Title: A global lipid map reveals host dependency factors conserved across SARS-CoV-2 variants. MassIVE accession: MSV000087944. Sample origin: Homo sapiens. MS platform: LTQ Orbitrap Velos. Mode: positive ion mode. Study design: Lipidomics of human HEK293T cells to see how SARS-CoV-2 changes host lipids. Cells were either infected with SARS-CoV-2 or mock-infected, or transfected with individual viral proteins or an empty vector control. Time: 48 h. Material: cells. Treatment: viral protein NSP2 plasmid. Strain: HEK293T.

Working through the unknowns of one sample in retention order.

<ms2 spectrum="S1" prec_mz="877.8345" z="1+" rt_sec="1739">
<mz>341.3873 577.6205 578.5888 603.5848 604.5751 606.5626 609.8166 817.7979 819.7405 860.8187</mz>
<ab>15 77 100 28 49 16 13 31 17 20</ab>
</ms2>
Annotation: Ion formula probably C55H109N2O5+.

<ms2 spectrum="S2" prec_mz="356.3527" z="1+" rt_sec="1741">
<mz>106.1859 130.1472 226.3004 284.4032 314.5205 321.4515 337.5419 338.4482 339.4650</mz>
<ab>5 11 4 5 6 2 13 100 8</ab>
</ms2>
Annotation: Composition C22H46NO2+; not identified further. This scan alone may not settle the call. Much of the strong signal is not assigned to this ion.

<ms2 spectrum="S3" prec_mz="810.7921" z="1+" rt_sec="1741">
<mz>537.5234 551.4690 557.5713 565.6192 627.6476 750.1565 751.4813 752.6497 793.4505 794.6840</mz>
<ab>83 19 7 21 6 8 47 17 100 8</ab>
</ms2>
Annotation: Ion formula probably C51H104NO5+.

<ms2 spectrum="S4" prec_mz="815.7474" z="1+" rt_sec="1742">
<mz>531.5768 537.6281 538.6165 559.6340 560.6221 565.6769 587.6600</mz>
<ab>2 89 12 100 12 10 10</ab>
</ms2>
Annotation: Ion formula probably C51H100NaO5+. Another ion of the same compound would help confirm this.

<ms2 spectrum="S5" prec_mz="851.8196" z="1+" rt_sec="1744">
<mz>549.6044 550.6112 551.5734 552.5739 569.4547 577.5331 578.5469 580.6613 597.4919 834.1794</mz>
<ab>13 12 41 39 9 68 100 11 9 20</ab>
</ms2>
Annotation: Ion formula probably C53H107N2O5+. This scan alone may not settle the call.

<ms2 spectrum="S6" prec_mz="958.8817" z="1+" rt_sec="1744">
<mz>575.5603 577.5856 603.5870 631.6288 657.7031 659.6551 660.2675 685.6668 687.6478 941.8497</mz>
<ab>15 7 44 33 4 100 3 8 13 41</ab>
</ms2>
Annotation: Ion formula probably C61H116NO6+. This scan alone may not settle the call.

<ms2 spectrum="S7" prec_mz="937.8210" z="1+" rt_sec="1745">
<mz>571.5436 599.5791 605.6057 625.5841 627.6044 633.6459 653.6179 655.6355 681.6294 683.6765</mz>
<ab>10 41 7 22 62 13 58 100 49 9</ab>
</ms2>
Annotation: Composition C59H110NaO6+; not identified further. This scan alone may not settle the call.

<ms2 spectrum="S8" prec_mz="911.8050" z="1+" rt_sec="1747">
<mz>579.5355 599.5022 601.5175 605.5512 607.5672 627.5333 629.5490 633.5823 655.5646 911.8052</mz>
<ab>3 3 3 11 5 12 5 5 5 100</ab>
<ion>"C37H71O4+" "C37H68NaO4+" "C37H70NaO4+" "C39H73O4+" "C39H75O4+" "C39H72NaO4+" "C39H74NaO4+" "C41H77O4+" "C41H76NaO4+" "C57H108NaO6+ precursor"</ion>
</ms2>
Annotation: Ion C57H108NaO6+, likely [M+Na]+ of C57H108O6; structure open. Class: Glycerolipids. Confidence 0.74.

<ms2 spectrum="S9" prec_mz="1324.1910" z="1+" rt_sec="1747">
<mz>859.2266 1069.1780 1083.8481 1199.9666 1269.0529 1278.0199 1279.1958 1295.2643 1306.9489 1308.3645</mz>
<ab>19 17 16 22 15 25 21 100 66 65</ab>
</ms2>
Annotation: Composition C90H156NaO4+; not identified further. Another ion of the same compound would help confirm this. Much of the strong signal is not assigned to this ion.

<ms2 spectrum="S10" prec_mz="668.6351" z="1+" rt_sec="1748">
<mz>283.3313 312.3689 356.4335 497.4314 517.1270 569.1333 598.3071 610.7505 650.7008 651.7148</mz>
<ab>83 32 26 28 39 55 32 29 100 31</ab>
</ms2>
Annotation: Ion formula probably C45H82NO2+. This scan alone may not settle the call.

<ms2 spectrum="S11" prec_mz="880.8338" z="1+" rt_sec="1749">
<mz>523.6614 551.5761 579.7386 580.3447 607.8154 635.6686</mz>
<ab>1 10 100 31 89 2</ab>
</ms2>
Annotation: Ion formula probably C55H110NO6+.

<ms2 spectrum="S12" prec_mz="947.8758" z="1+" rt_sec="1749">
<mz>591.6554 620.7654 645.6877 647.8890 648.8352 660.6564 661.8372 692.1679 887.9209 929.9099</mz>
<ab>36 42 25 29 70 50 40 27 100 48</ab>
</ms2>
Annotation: Ion formula probably C59H115N2O6+. Another ion of the same compound would help confirm this.

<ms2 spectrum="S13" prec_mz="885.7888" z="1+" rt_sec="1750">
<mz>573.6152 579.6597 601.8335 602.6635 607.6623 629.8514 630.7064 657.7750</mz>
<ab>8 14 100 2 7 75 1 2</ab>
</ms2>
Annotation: Composition C55H106NaO6+; not identified further. This scan alone may not settle the call. Much of the strong signal is not assigned to this ion.

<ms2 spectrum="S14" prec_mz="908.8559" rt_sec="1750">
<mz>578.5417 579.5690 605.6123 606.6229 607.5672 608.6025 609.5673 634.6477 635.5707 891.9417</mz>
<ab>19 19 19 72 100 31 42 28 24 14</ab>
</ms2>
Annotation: Composition C57H112NO6+; not identified further. What was isolated is the M+2 isotope of that ion.

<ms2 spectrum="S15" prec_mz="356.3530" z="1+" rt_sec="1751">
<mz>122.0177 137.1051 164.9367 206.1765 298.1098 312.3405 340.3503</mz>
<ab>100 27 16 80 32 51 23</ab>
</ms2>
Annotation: Composition C22H46NO2+; not identified further. Much of the strong signal is not assigned to this ion.

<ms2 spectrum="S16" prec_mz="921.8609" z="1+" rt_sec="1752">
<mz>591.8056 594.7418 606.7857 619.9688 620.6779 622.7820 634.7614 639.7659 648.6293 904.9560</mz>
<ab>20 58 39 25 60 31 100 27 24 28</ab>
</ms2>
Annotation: Ion formula probably C57H113N2O6+. Another ion of the same compound would help confirm this.

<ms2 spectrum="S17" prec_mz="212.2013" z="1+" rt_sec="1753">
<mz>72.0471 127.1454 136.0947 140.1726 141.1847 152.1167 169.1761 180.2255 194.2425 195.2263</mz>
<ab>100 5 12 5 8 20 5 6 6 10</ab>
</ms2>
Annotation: Ion formula probably C13H26NO+. Much of the strong signal is not assigned to this ion.

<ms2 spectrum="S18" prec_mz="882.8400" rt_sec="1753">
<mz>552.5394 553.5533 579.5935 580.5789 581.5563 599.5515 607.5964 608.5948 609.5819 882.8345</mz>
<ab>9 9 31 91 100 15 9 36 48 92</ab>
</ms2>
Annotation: Ion formula probably C55H110NO6+. What was isolated is the M+2 isotope of that ion.

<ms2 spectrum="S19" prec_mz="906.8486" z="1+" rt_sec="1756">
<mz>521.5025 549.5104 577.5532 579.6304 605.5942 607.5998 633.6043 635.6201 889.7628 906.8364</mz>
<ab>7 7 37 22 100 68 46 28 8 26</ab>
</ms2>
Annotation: Ion formula probably C57H112NO6+.

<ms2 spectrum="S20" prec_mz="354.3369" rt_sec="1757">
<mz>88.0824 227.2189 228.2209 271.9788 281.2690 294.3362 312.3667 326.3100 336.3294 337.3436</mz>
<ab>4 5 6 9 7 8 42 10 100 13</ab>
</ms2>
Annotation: Ion formula probably C22H44NO2+.

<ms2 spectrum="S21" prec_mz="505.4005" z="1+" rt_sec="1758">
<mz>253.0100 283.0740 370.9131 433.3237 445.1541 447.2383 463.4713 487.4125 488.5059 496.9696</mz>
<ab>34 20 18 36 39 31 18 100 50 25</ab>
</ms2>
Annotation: Ion formula probably C30H53N2O4+. This scan alone may not settle the call. Much of the strong signal is not assigned to this ion.

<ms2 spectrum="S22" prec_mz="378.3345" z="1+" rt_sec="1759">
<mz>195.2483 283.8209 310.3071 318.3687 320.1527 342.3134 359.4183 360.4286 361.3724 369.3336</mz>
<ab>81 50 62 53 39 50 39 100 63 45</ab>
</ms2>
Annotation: Ion formula probably C22H45NNaO2+. Another ion of the same compound would help confirm this. Much of the strong signal is not assigned to this ion.

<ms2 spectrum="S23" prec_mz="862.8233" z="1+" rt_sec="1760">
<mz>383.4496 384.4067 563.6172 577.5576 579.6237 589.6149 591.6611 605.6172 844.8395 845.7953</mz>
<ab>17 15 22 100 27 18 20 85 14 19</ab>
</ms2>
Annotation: Ion formula probably C55H108NO5+.

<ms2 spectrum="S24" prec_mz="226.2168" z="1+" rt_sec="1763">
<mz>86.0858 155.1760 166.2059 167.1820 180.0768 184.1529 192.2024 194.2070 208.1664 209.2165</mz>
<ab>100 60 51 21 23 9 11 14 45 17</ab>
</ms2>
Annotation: Ion formula probably C14H28NO+. This scan alone may not settle the call. Much of the strong signal is not assigned to this ion.

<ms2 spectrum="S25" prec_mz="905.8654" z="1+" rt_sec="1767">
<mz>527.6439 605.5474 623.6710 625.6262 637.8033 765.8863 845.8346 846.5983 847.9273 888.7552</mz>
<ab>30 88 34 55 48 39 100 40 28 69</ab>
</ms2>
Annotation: Ion formula probably C57H113N2O5+. Another ion of the same compound would help confirm this.

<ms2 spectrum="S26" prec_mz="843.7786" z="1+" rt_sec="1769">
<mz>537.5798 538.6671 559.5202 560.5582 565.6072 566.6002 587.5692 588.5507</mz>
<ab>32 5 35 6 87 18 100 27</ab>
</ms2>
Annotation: Ion formula probably C53H104NaO5+. Another ion of the same compound would help confirm this.

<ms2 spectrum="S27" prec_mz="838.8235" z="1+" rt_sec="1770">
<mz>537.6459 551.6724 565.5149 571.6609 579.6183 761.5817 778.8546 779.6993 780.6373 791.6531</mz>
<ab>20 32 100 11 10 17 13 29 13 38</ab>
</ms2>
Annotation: Ion formula probably C53H108NO5+. This scan alone may not settle the call. Much of the strong signal is not assigned to this ion.

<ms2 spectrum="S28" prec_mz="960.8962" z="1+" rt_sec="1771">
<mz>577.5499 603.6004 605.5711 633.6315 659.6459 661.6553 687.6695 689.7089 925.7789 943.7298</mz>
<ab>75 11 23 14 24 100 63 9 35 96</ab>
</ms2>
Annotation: Ion formula probably C61H118NO6+.

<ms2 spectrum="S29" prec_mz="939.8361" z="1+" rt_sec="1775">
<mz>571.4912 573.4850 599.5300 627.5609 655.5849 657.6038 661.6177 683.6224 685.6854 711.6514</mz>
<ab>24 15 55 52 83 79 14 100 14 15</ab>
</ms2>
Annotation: Ion formula probably C59H112NaO6+. This scan alone may not settle the call.

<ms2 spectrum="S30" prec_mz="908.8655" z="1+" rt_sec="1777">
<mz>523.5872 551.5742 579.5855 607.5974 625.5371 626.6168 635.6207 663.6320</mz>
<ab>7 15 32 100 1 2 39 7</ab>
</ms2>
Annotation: Composition C57H114NO6+; not identified further. This scan alone may not settle the call.

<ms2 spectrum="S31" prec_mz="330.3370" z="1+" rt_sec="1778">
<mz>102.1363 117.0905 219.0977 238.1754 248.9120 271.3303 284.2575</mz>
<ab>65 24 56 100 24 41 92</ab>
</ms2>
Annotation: Ion C20H44NO2+, likely [M+NH4]+ of C20H40O2; structure open. Much of the strong signal is not assigned to this ion.

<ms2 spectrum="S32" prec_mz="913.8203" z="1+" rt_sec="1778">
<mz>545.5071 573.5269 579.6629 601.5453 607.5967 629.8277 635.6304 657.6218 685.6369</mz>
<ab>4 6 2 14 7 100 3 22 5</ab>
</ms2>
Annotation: Composition C57H110NaO6+; not identified further. This scan alone may not settle the call. Much of the strong signal is not assigned to this ion.

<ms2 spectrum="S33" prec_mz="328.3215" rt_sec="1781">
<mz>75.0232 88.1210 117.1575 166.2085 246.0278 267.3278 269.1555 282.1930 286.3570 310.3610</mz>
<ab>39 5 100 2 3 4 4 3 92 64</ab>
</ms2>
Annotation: Composition C20H42NO2+; not identified further. Much of the strong signal is not assigned to this ion.

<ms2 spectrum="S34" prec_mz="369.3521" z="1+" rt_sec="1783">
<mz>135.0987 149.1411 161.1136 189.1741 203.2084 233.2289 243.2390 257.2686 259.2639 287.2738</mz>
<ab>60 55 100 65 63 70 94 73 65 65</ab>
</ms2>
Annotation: Composition C27H45+; not identified further. This scan alone may not settle the call. Much of the strong signal is not assigned to this ion.
